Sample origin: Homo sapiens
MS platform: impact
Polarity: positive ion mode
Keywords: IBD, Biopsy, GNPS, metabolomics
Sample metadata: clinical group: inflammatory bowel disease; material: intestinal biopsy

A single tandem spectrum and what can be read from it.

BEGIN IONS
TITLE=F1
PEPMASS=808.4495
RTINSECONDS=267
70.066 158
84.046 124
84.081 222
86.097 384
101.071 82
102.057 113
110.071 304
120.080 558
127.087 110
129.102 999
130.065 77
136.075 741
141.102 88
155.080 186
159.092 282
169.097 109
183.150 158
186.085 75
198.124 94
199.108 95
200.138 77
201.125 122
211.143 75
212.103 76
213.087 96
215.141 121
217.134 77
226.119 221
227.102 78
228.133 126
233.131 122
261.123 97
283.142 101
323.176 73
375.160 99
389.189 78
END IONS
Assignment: Low-mass fragments fit 169.097 C8H13N2O2+, 141.102 C7H13N2O+, 130.065 C9H8N+, 127.087 C6H11N2O+, 110.071 C5H8N3+, 101.071 C4H9N2O+, 86.097 C5H12N+, 84.081 C5H10N+, 70.066 C4H8N+. Possible markers: 110.071 (histidine immonium), 86.097 (leucine or isoleucine immonium), 84.081 (lysine or pipecolate immonium).
